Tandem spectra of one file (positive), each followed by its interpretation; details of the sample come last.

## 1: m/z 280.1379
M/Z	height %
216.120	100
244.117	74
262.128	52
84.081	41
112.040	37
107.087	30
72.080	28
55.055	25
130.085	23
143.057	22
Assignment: Likely formula C11H21NO7 ([M+H]+, ion C11H22NO7+). Class: Carboxylic acids and derivatives. Estimated probability 0.82. Retention 1909 s.
Ranked candidates for C11H21NO7 [M+H]+: CC(C)C(NCC(=O)C(O)C(O)C(O)CO)C(=O)O, p=15%; N-(1-deoxy-fructopyranos-1-yl)-valine betaine, CC(C)C(NCC1(O)OCC(O)C(O)C1O)C(=O)O, p=8%; N-(1-Deoxy-1-fructosyl)valine, CC(C)C(NCC1(O)OC(CO)C(O)C1O)C(=O)O, p=7%; other, p=70%
Assigned peaks: 55.055: C4H7+; 72.080: C4H10N+; 84.081: C5H10N+; 112.040: C5H6NO2+; 130.085: C6H12NO2+; 244.117: C11H18NO5+ loss of 2 H2O; 262.128: C11H20NO6+ loss of H2O

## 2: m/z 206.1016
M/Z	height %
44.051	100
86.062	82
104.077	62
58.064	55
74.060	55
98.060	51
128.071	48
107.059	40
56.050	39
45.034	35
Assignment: Likely formula C8H15NO5 ([M+H]+, ion C8H16NO5+). Estimated probability 0.76. Retention 1914 s.
Ranked candidates for C8H15NO5 [M+H]+: CN(C)C(=O)C1OC(CO)C(O)C1O, p=5%; 1-Deoxy-N-acetylglucosamine, CC(=O)NC1COC(CO)C(O)C1O, p=5%; 4-acetamido-4,6-dideoxy-galactose, CC(=O)NC1C(C)OC(O)C(O)C1O, p=4%; other, p=86%
Assigned peaks: 45.034: C2H5O+; 56.050: C3H6N+; 58.064: C3H8N+; 74.060: C3H8NO+; 98.060: C5H8NO+; 128.071: C6H10NO2+ loss of C2H6O3

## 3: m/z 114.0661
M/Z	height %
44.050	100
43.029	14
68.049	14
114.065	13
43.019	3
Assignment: [M+H]+ of C4H7N3O, probably Creatinine, CN1CC(=O)NC1=N. Estimated probability 0.72. Retention 1917 s.
Ranked candidates for C4H7N3O [M+H]+: Creatinine, CN1CC(=O)NC1=N, p=72%; Cc1[nH]c(N)nc1O (in silico), p=3%; other, p=25%
Assigned peaks: 44.050: C2H6N+ loss of C2H2N2O; 114.065: C4H8N3O+ precursor

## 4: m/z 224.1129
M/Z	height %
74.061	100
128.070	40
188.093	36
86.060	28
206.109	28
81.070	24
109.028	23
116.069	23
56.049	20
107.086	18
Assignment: Ion formula probably C8H18NO6+. A better scan would help confirm this. Estimated probability 0.81. Retention 1927 s.
Assigned peaks: 56.049: C3H6N+; 74.061: C3H8NO+; 81.070: C6H9+; 86.060: C4H8NO+; 109.028: C6H5O2+; 128.070: C6H10NO2+ loss of C2H8O4

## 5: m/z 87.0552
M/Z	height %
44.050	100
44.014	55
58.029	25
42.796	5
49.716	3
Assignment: Likely formula C3H6N2O ([M+H]+, ion C3H7N2O+). Estimated probability 0.98. Retention 1940 s.
Ranked candidates for C3H6N2O [M+H]+: 1-methyl-1,3-diazetidin-2-one, CN1CNC1=O, p=18%; 2-Imidazolidinone, O=C1NCCN1, p=11%; other, p=71%
Assigned peaks: 44.014: CH2NO+ loss of C2H5N; 44.050: C2H6N+ loss of HNCO; 58.029: C2H4NO+ loss of CH3N

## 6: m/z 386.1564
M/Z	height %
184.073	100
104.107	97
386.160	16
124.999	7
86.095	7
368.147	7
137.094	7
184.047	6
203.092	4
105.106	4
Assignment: A weak lead: LPC 6:1;O2, C14H28NO9P, [M+H]+. Estimated probability 0.75. Retention 1945 s.
Assigned peaks: 104.107: C5H14NO+; 124.999: C2H6O4P+; 184.073: C5H15NO4P+; 203.092: C9H15O5+; 368.147: C14H27NO8P+ loss of H2O; 386.160: C14H29NO9P+ precursor

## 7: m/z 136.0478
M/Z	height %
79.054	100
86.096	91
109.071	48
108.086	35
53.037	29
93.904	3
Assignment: No annotation. Retention 1954 s.

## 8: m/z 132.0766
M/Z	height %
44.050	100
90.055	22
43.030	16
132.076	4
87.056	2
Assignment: Tentatively Creatine, CN(CC(=O)O)C(=N)N (C4H9N3O2, [M+H]+). Class: Carboxylic acids and derivatives. Estimated probability 0.61. Retention 1957 s.
Ranked candidates for C4H9N3O2 [M+H]+: Creatine, CN(CC(=O)O)C(=N)N, p=61%; other, p=39%
Assigned peaks: 44.050: C2H6N+ loss of C2H4N2O2; 90.055: C3H8NO2+ loss of CH2N2; 132.076: C4H10N3O2+ precursor

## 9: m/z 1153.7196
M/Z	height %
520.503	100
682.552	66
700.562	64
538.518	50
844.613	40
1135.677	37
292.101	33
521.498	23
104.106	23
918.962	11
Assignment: Likely formula C57H104N2O21 ([M+H]+, ion C57H105N2O21+). Class: Sphingolipids. Estimated probability 0.75. Retention 1968 s.
Ranked candidates for C57H104N2O21 [M+H]+: GM3 d18:1/16:0, CCCCCCCCCCCCCC=CC(O)C(COC1OC(CO)C(OC2OC(CO)C(O)C(OC3(C(=O)O)CC(O)C(NC(C)=O)C(C(O)C(O)CO)O3)C2O)C(O)C1O)NC(=O)CCCCCCCCCCCCCCC, p=33%; GM3 d20:0/14:1, CCCCC=CCCCCCCCC(=O)NC(COC1OC(CO)C(OC2OC(CO)C(O)C(OC3(C(=O)O)CC(O)C(NC(C)=O)C(C(O)C(O)CO)O3)C2O)C(O)C1O)C(O)CCCCCCCCCCCCCCCCC, p=11%; GM3 d18:0/16:1, CCCCCCCCCC=CCCCCC(=O)NC(COC1OC(CO)C(OC2OC(CO)C(O)C(OC3(C(=O)O)CC(O)C(NC(C)=O)C(C(O)C(O)CO)O3)C2O)C(O)C1O)C(O)CCCCCCCCCCCCCCC, p=11%; GM3 d20:1/14:0, CCCCCCCCCCCCCCCC=CC(O)C(COC1OC(CO)C(OC2OC(CO)C(O)C(OC3(C(=O)O)CC(O)C(NC(C)=O)C(C(O)C(O)CO)O3)C2O)C(O)C1O)NC(=O)CCCCCCCCCCCCC, p=6%; other, p=39%
Assigned peaks: 104.106: C5H14NO+; 292.101: C11H18NO8+; 844.613: C46H86NO12+; 1135.677: C57H101NO21+•

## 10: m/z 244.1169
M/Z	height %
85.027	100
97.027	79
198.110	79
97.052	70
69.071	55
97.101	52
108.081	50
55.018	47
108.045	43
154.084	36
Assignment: Likely formula C11H17NO5 ([M+H]+, ion C11H18NO5+). Estimated probability 0.72. Retention 1988 s.
Assigned peaks: 55.018: C3H3O+; 85.027: C4H5O2+; 97.027: C5H5O2+; 97.101: C7H13+; 108.045: C6H6NO+; 108.081: C7H10N+

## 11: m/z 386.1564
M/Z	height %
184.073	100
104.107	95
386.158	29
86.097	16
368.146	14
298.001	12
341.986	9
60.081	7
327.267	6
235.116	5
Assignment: A weak lead: LPC 6:1;O2, C14H28NO9P, [M+H]+. Estimated probability 0.74. Retention 1988 s.
Assigned peaks: 60.081: C3H10N+; 86.097: C5H12N+; 104.107: C5H14NO+; 184.073: C5H15NO4P+; 235.116: C10H19O6+; 368.146: C14H27NO8P+ loss of H2O; 386.158: C14H29NO9P+ precursor

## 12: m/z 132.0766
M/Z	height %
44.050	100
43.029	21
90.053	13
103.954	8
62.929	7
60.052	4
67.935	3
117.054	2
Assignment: Tentatively Creatine, CN(CC(=O)O)C(=N)N (C4H9N3O2, [M+H]+). Class: Carboxylic acids and derivatives. Estimated probability 0.60. Retention 1990 s.
Ranked candidates for C4H9N3O2 [M+H]+: Creatine, CN(CC(=O)O)C(=N)N, p=60%; 2-carbamimidamidopropanoic acid, CC(NC(=N)N)C(=O)O, p=4%; other, p=36%
Assigned peaks: 44.050: C2H6N+ loss of C2H4N2O2

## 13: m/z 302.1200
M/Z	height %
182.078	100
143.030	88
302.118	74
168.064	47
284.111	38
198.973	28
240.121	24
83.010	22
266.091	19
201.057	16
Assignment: Likely formula C11H21NO7 ([M+Na]+, ion C11H21NNaO7+). Estimated probability 0.76. Retention 2003 s.
Assigned peaks: 83.010: C2H4NaO2+; 143.030: C4H8NaO4+; 168.064: C6H11NNaO3+; 182.078: C7H13NNaO3+; 240.121: C10H19NNaO4+ loss of CH2O3; 284.111: C11H19NNaO6+ loss of H2O; 302.118: C11H21NNaO7+ precursor

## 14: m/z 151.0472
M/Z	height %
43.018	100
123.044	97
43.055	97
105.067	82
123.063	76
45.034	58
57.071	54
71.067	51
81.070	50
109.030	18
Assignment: Fragments with one fitting formula: 45.034 C2H5O+, 43.055 C3H7+, 43.018 C2H3O+. Retention 2014 s.

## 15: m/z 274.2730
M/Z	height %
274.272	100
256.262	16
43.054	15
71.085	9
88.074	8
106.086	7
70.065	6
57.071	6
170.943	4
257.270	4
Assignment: [M+H]+ of C16H35NO2; probably Lauryldiethanolamine, CCCCCCCCCCCCN(CCO)CCO or a near isomer. Class: Organonitrogen compounds. Estimated probability 0.87. Retention 2017 s.
Ranked candidates for C16H35NO2 [M+H]+: Lauryldiethanolamine, CCCCCCCCCCCCN(CCO)CCO, p=87%; other, p=13%
Assigned peaks: 43.054: C3H7+; 70.065: C4H8N+; 71.085: C5H11+; 106.086: C4H12NO2+; 256.262: C16H34NO+ loss of H2O; 274.272: C16H36NO2+ precursor

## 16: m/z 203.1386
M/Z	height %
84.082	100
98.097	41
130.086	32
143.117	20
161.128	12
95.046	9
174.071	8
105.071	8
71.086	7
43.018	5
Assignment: [M+H]+ of C9H18N2O3, probably N2-acetyl,N6-methyllysine, CNCCCCC(NC(C)=O)C(=O)O. Class: Carboxylic acids and derivatives. Estimated probability 0.73. Retention 2019 s.
Ranked candidates for C9H18N2O3 [M+H]+: N2-acetyl,N6-methyllysine, CNCCCCC(NC(C)=O)C(=O)O, p=73%; other, p=27%
Assigned peaks: 43.018: C2H3O+; 71.086: C5H11+; 84.082: C5H10N+; 98.097: C6H12N+; 105.071: C8H9+ loss of CH10N2O3; 130.086: C6H12NO2+ loss of C3H7NO; 161.128: C7H17N2O2+ loss of C2H2O

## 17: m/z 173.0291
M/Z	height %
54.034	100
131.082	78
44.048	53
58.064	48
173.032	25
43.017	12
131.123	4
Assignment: Unassigned. Retention 2055 s.

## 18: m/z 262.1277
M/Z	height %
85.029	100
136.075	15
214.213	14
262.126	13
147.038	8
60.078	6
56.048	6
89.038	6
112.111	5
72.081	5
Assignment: Likely formula C11H19NO6 ([M+H]+, ion C11H20NO6+). Estimated probability 0.88. Retention 2073 s.
Assigned peaks: 72.081: C4H10N+; 85.029: C4H5O2+; 89.038: C7H5+; 112.111: C7H14N+; 136.075: C8H10NO+; 262.126: C11H20NO6+ precursor

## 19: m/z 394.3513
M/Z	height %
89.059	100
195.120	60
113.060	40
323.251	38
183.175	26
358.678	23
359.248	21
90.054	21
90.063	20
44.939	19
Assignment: Ion formula probably C21H48NO5+. This spectrum alone may not be enough to confirm it. Estimated probability 0.63. Retention 2091 s.
Assigned peaks: 113.060: C6H9O2+; 183.175: C12H23O+

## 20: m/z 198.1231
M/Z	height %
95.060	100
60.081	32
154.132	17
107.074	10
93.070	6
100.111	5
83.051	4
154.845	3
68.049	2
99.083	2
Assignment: Tentatively Hercynine, C[N+](C)(C)C(Cc1cnc[nH]1)C(=O)[O-] or a related isomer (C9H15N3O2, [M+H]+). Class: Carboxylic acids and derivatives. Estimated probability 0.52. Retention 2111 s.
Ranked candidates for C9H15N3O2 [M+H]+: Hercynine, C[N+](C)(C)C(Cc1cnc[nH]1)C(=O)[O-], p=40%; other, p=60%
Assigned peaks: 60.081: C3H10N+; 93.070: C7H9+; 95.060: C5H7N2+; 100.111: C6H14N+ loss of C3H2N2O2

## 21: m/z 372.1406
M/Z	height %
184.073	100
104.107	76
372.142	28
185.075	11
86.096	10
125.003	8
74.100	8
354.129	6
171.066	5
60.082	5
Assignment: Likely formula C13H26NO9P ([M+H]+, ion C13H27NO9P+). Class: Glycerophospholipids. Estimated probability 0.96. Retention 2118 s.
Assigned peaks: 60.082: C3H10N+; 86.096: C5H12N+; 104.107: C5H14NO+; 171.066: C8H11O4+; 184.073: C5H15NO4P+; 354.129: C13H25NO8P+ loss of H2O; 372.142: C13H27NO9P+ precursor

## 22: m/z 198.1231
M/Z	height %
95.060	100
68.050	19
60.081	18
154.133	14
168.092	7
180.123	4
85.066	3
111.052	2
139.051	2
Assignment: Likely formula C9H15N3O2 ([M+H]+, ion C9H16N3O2+). Class: Carboxylic acids and derivatives. Estimated probability 0.87. Retention 2144 s.
Ranked candidates for C9H15N3O2 [M+H]+: Hercynine, C[N+](C)(C)C(Cc1cnc[nH]1)C(=O)[O-], p=54%; other, p=46%
Assigned peaks: 60.081: C3H10N+; 68.050: C4H6N+; 95.060: C5H7N2+; 154.133: C8H16N3+ loss of CO2

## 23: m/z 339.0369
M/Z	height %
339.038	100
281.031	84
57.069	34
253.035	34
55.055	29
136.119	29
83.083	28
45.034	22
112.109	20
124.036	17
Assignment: Fragments with one fitting formula: 57.069 C4H9+, 55.055 C4H7+, 45.034 C2H5O+. Retention 2165 s.

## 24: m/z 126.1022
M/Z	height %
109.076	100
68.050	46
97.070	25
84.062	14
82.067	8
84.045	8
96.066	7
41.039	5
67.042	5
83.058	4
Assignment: Ion formula probably C6H12N3+. This spectrum alone may not be enough to confirm it. Estimated probability 0.67. Retention 2167 s.
Assigned peaks: 41.039: C3H5+ loss of C3H7N3; 68.050: C4H6N+ loss of C2H6N2; 109.076: C6H9N2+ loss of NH3

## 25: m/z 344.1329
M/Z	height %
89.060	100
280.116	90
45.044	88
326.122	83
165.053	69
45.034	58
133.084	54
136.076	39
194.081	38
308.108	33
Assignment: Tentatively N-Fructosyl tyrosine, O=C(O)C(Cc1ccc(O)cc1)NCC1(O)OC(CO)C(O)C1O or a related isomer (C15H21NO8, [M+H]+). Class: Carboxylic acids and derivatives. Estimated probability 0.54. Retention 2169 s.
Ranked candidates for C15H21NO8 [M+H]+: N-Fructosyl tyrosine, O=C(O)C(Cc1ccc(O)cc1)NCC1(O)OC(CO)C(O)C1O, p=7%; N-(1-deoxy-fructopyranos-1-yl)-tyrosine betaine, O=C(O)C(Cc1ccc(O)cc1)NCC1(O)OCC(O)C(O)C1O, p=4%; other, p=89%
Assigned peaks: 45.034: C2H5O+; 89.060: C4H9O2+; 136.076: C8H10NO+; 165.053: C9H9O3+; 194.081: C10H12NO3+; 280.116: C14H18NO5+ loss of CH2O2 + H2O; 326.122: C15H20NO7+ loss of H2O

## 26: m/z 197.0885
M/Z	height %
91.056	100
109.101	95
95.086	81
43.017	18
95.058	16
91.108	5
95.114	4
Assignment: Fragments with one fitting formula: 43.017 C2H3O+. Retention 2171 s.

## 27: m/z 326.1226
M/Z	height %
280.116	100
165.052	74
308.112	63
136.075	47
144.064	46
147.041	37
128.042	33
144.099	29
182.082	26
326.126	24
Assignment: Likely formula C15H19NO7 ([M+H]+, ion C15H20NO7+). Class: Carboxylic acids and derivatives. Estimated probability 0.87. Retention 2174 s.
Assigned peaks: 136.075: C8H10NO+; 182.082: C9H12NO3+; 280.116: C14H18NO5+ loss of CH2O2; 308.112: C15H18NO6+ loss of H2O; 326.126: C15H20NO7+ precursor

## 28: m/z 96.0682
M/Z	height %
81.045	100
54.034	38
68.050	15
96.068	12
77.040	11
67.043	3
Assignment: Fragments with one fitting formula: 81.045 C4H5N2+, 68.050 C4H6N+, 54.034 C3H4N+. Retention 2190 s.

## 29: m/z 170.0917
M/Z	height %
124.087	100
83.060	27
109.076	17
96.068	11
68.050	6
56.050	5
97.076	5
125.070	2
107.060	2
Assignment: Tentatively 1-Methyl-L-histidine, Cn1cnc(CC(N)C(=O)O)c1 (C7H11N3O2, [M+H]+). Class: Carboxylic acids and derivatives. Estimated probability 0.52. Retention 2199 s.
Ranked candidates for C7H11N3O2 [M+H]+: 1-Methyl-L-histidine, Cn1cnc(CC(N)C(=O)O)c1, p=52%; other, p=48%
Assigned peaks: 56.050: C3H6N+; 68.050: C4H6N+; 83.060: C4H7N2+ loss of C3H5NO2; 97.076: C5H9N2+ loss of C2H3NO2; 109.076: C6H9N2+ loss of CH3NO2; 124.087: C6H10N3+ loss of CH2O2

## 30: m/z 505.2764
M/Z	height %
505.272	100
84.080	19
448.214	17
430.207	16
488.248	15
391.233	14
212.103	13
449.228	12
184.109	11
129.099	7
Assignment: Losses from the precursor: NH3 to 488.248. Fragments with one fitting formula: 84.080 C5H10N+. Possible markers: 84.080 (lysine or pipecolate immonium). Retention 2202 s.

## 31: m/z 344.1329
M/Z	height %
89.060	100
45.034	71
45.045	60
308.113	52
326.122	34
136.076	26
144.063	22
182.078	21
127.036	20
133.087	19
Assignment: Tentatively N-Fructosyl tyrosine, O=C(O)C(Cc1ccc(O)cc1)NCC1(O)OC(CO)C(O)C1O or a related isomer (C15H21NO8, [M+H]+). Class: Carboxylic acids and derivatives. Estimated probability 0.65. Retention 2209 s.
Ranked candidates for C15H21NO8 [M+H]+: N-Fructosyl tyrosine, O=C(O)C(Cc1ccc(O)cc1)NCC1(O)OC(CO)C(O)C1O, p=7%; N-(1-deoxy-fructopyranos-1-yl)-tyrosine betaine, O=C(O)C(Cc1ccc(O)cc1)NCC1(O)OCC(O)C(O)C1O, p=7%; other, p=86%
Assigned peaks: 45.034: C2H5O+; 89.060: C4H9O2+; 133.087: C6H13O3+; 136.076: C8H10NO+; 308.113: C15H18NO6+ loss of 2 H2O; 326.122: C15H20NO7+ loss of H2O

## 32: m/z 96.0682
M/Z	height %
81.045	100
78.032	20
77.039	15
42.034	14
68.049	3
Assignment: Fragments with one fitting formula: 81.045 C4H5N2+, 42.034 C2H4N+. Retention 2226 s.

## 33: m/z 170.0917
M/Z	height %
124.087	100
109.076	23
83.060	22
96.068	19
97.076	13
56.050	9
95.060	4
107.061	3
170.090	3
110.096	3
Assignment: Tentatively 1-Methyl-L-histidine, Cn1cnc(CC(N)C(=O)O)c1 (C7H11N3O2, [M+H]+). Class: Carboxylic acids and derivatives. Estimated probability 0.51. Retention 2233 s.
Ranked candidates for C7H11N3O2 [M+H]+: 1-Methyl-L-histidine, Cn1cnc(CC(N)C(=O)O)c1, p=51%; other, p=49%
Assigned peaks: 56.050: C3H6N+; 83.060: C4H7N2+ loss of C3H5NO2; 97.076: C5H9N2+ loss of C2H3NO2; 109.076: C6H9N2+ loss of CH3NO2; 124.087: C6H10N3+ loss of CH2O2

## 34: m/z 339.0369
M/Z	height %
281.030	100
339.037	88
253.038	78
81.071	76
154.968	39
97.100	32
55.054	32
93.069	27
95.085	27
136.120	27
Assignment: Losses from the precursor: C3H2O3 to 253.038. Fragments with one fitting formula: 97.100 C7H13+, 81.071 C6H9+, 55.054 C4H7+. Retention 2240 s.

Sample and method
Organism: Homo sapiens
MS platform: 6545 Q-TOF LC/MS
Title: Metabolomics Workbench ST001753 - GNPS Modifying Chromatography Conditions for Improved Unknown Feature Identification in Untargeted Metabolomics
Keywords: GNPS
Repository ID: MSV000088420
